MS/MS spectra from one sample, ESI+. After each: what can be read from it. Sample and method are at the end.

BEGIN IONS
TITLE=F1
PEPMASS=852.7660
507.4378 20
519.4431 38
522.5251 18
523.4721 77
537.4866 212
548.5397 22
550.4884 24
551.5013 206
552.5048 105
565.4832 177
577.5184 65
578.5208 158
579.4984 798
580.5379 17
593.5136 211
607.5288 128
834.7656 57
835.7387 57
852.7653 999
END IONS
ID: Ion formula probably C52H102NO7+. It comes off at 9.5 min.
Peak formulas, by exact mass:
523.4721 C33H63O4+
537.4866 C34H65O4+
565.4832 C35H65O5+
577.5184 C37H69O4+
579.4984 C36H67O5+
593.5136 C37H69O5+
607.5288 C38H71O5+
835.7387 C52H99O7+ (NH3 lost)
852.7653 C52H102NO7+ precursor

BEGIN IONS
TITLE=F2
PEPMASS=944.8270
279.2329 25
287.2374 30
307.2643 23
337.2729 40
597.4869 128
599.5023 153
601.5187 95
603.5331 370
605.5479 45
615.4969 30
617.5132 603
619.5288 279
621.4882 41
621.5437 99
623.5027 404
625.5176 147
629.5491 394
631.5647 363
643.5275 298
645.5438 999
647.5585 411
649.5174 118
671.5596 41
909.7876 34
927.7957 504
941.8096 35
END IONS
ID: C59H110NO7+; most likely C59H106O7 as [M+NH4]+. No structure assigned. Class: Glycerolipids. Estimated probability 0.92. It comes off at 9.8 min.
Peak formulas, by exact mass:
337.2729 C21H37O3+
599.5023 C39H67O4+
601.5187 C39H69O4+
603.5331 C39H71O4+
617.5132 C39H69O5+
619.5288 C39H71O5+
621.5437 C39H73O5+
629.5491 C41H73O4+
631.5647 C41H75O4+
643.5275 C41H71O5+
645.5438 C41H73O5+
671.5596 C43H75O5+

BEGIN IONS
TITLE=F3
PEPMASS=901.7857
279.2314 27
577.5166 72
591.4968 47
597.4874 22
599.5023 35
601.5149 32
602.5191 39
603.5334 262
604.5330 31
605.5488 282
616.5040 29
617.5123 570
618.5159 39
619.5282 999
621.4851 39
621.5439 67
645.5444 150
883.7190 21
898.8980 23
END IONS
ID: Ion formula probably C57H105O7+. It comes off at 9.7 min.
Peak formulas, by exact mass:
591.4968 C37H67O5+
603.5334 C39H71O4+
605.5488 C39H73O4+
617.5123 C39H69O5+
619.5282 C39H71O5+
621.5439 C39H73O5+
645.5444 C41H73O5+

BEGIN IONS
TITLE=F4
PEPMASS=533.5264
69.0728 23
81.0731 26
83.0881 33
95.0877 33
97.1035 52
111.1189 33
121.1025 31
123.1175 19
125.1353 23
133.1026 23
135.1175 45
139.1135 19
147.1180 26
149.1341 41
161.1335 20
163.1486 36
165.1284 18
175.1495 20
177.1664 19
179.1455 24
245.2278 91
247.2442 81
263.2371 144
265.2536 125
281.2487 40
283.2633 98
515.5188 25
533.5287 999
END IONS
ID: Ion formula probably C36H69O2+. This ion alone may not settle the call. Estimated probability 0.74. It comes off at 9.6 min.
Peak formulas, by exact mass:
123.1175 C9H15+
135.1175 C10H15+
147.1180 C11H15+
161.1335 C12H17+
163.1486 C12H19+
165.1284 C11H17O+
175.1495 C13H19+
245.2278 C18H29+
263.2371 C18H31O+
265.2536 C18H33O+
281.2487 C18H33O2+
283.2633 C18H35O2+
515.5188 C36H67O+ (H2O lost)
533.5287 C36H69O2+ precursor

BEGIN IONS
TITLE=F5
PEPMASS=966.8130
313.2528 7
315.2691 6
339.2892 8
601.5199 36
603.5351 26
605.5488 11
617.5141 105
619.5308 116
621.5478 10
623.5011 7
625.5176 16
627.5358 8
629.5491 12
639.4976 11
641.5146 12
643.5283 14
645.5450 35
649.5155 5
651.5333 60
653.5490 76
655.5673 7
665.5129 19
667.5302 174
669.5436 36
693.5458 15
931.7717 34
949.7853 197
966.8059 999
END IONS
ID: Precursor loses NH3 to 949.7853. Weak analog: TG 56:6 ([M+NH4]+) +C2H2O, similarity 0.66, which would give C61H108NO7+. It comes off at 9.5 min.

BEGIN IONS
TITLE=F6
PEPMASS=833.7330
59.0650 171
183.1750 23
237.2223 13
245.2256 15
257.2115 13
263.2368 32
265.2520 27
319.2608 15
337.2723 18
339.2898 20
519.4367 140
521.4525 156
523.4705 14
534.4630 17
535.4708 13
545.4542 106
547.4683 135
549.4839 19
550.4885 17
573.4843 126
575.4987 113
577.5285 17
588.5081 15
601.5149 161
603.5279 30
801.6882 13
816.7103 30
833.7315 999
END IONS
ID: Precursor loses NH3 to 816.7103. It comes off at 9.8 min.

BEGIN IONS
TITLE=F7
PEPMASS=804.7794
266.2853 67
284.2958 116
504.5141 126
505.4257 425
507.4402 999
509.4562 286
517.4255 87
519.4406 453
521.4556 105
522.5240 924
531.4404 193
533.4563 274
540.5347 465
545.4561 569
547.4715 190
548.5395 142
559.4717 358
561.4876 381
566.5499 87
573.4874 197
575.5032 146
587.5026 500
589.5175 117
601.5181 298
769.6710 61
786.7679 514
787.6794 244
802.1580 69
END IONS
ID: Ion formula probably C52H102NO4+. It comes off at 9.7 min.

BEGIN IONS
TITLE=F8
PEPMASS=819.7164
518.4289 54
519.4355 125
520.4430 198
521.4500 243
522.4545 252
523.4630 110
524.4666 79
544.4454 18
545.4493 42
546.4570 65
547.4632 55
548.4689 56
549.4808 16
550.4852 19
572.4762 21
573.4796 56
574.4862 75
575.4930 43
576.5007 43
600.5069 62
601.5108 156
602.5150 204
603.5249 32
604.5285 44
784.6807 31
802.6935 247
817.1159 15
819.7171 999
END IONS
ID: Ion formula probably C50H95N2O6+. This ion alone may not settle the call. Estimated probability 0.67. It comes off at 9.6 min.
Peak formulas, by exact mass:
519.4355 C28H59N2O6+
522.4545 C32H60NO4+
524.4666 C32H62NO4+
547.4632 C34H61NO4+•
548.4689 C34H62NO4+
550.4852 C34H64NO4+
573.4796 C36H63NO4+•
574.4862 C36H64NO4+
575.4930 C36H65NO4+•
576.5007 C36H66NO4+
601.5108 C38H67NO4+•
602.5150 C38H68NO4+
603.5249 C38H69NO4+•
604.5285 C38H70NO4+
784.6807 C50H90NO5+ (H2O + NH3 lost)
802.6935 C50H92NO6+ (NH3 lost)
819.7171 C50H95N2O6+ precursor

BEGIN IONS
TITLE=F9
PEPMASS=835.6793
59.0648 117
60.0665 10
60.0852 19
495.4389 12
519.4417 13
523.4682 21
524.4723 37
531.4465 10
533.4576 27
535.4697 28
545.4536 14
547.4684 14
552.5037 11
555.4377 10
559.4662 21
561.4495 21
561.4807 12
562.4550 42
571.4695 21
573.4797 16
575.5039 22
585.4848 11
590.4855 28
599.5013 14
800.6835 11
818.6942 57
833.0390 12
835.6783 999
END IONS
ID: Ion formula C52H92NaO6+; adduct and structure open. This ion alone may not settle the call. It comes off at 9.8 min.

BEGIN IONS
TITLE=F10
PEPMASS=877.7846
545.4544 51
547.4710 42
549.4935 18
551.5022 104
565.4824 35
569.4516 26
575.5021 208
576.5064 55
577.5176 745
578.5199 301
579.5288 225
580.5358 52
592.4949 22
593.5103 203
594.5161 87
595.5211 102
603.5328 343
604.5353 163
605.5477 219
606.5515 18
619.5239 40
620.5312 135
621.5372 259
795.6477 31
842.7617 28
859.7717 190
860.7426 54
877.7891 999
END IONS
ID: Ion formula probably C55H105O7+. This ion alone may not settle the call. It comes off at 9.6 min.

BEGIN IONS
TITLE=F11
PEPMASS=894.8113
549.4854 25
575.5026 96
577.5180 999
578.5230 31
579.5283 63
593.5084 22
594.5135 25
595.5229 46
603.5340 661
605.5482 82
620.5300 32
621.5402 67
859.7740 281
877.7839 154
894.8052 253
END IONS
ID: Ion formula probably C55H108NO7+. It comes off at 9.5 min.
Peak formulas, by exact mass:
577.5180 C37H69O4+
859.7740 C55H103O6+ (H2O + NH3 lost)
877.7839 C55H105O7+ (NH3 lost)
894.8052 C55H108NO7+ precursor

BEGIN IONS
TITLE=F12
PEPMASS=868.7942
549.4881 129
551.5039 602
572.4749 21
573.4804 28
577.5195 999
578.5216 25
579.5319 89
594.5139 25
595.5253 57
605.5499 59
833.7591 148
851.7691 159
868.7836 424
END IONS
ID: Ion formula probably C53H106NO7+. It comes off at 9.5 min.

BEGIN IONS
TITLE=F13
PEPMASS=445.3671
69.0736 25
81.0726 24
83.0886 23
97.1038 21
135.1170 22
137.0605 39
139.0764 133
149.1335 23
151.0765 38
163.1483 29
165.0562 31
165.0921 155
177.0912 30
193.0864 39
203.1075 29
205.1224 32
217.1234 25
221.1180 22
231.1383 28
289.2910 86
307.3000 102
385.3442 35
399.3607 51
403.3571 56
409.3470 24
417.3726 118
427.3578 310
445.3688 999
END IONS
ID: Ion formula C29H49O3+; adduct and structure open. This scan alone may not settle the call. Estimated probability 0.96. It comes off at 9.8 min.
Peak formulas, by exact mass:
135.1170 C10H15+
137.0605 C8H9O2+
139.0764 C8H11O2+
149.1335 C11H17+
151.0765 C9H11O2+
163.1483 C12H19+
165.0921 C10H13O2+
177.0912 C11H13O2+
193.0864 C11H13O3+
203.1075 C13H15O2+
205.1224 C13H17O2+
217.1234 C14H17O2+
221.1180 C13H17O3+
231.1383 C15H19O2+
289.2910 C21H37+
307.3000 C21H39O+
403.3571 C27H47O2+ (C2H2O lost)
409.3470 C29H45O+ (2 H2O lost)
417.3726 C28H49O2+ (CO lost)
427.3578 C29H47O2+ (H2O lost)
445.3688 C29H49O3+ precursor

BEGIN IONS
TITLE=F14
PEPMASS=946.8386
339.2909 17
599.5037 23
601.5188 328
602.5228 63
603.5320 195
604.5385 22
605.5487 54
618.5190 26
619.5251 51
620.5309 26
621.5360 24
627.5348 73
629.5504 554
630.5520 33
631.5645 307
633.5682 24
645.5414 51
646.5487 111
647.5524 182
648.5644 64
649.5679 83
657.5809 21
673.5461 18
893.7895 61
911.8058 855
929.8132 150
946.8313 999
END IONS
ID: Precursor loses NH3 to 929.8132, H2O + NH3 to 911.8058. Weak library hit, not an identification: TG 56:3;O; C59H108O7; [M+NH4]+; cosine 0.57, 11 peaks. It comes off at 9.7 min.

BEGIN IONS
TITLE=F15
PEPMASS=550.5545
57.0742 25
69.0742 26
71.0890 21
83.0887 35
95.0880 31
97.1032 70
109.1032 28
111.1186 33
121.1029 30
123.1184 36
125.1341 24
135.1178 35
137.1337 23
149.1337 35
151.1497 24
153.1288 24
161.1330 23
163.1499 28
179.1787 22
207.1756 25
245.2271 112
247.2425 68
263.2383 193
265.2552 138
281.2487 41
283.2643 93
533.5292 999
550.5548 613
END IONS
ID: C36H72NO2+; most likely C36H68O2 as [M+NH4]+. No structure assigned. Estimated probability 0.80. It comes off at 9.6 min.
Peak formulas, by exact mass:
245.2271 C18H29+
247.2425 C18H31+
263.2383 C18H31O+
281.2487 C18H33O2+
283.2643 C18H35O2+
533.5292 C36H69O2+ (NH3 lost)
550.5548 C36H72NO2+ precursor

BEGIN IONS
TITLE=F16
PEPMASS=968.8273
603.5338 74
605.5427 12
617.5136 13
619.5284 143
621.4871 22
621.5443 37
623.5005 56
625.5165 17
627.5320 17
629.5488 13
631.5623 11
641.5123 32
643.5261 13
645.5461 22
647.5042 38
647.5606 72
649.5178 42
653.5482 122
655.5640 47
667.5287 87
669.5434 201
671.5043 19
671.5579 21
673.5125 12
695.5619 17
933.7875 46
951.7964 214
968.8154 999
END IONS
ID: Ion formula probably C59H111NNaO7+. This ion alone may not settle the call. Estimated probability 0.77. It comes off at 9.7 min.
Peak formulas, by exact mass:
623.5005 C39H68NaO4+
625.5165 C39H70NaO4+
627.5320 C39H72NaO4+
631.5623 C39H76NaO4+
641.5123 C39H70NaO5+
643.5261 C39H72NaO5+
653.5482 C41H74NaO4+
667.5287 C41H72NaO5+
669.5434 C41H74NaO5+
671.5579 C41H76NaO5+
695.5619 C43H76NaO5+
951.7964 C59H108NaO7+ (NH3 lost)

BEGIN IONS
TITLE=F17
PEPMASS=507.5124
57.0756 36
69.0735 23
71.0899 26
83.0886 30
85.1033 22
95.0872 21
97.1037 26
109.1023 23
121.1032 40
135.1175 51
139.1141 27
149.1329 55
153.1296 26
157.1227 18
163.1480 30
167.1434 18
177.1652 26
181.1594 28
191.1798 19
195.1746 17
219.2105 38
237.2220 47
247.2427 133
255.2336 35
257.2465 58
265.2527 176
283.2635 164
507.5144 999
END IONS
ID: Ion formula probably C34H67O2+. Class: Fatty Acyls. Estimated probability 0.59. It comes off at 9.6 min.
Peak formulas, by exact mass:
109.1023 C8H13+
135.1175 C10H15+
149.1329 C11H17+
157.1227 C9H17O2+
163.1480 C12H19+
167.1434 C11H19O+
177.1652 C13H21+
181.1594 C12H21O+
191.1798 C14H23+
195.1746 C13H23O+
219.2105 C16H27+
237.2220 C16H29O+
247.2427 C18H31+
255.2336 C16H31O2+
265.2527 C18H33O+
283.2635 C18H35O2+
507.5144 C34H67O2+ precursor

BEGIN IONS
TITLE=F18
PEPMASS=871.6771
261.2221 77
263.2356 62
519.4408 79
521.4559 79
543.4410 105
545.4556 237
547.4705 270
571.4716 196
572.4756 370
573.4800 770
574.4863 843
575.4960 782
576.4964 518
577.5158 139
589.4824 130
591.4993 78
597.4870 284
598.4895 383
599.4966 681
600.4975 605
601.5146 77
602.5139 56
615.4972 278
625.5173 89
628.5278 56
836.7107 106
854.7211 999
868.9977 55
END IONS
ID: Ion formula probably C55H92NaO6+. This ion alone may not settle the call. It comes off at 9.7 min.

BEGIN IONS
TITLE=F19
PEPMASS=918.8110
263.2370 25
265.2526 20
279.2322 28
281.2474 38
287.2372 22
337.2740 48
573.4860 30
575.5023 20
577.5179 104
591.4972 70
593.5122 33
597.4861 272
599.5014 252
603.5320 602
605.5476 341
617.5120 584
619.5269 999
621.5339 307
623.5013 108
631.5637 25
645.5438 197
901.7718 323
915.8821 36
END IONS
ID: Ion formula C57H108NO7+; adduct and structure open. It comes off at 9.7 min.

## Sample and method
Source: Homo sapiens
Sample metadata: material: white subcutaneous adipose tissue; method: QTOF positive mode
Title: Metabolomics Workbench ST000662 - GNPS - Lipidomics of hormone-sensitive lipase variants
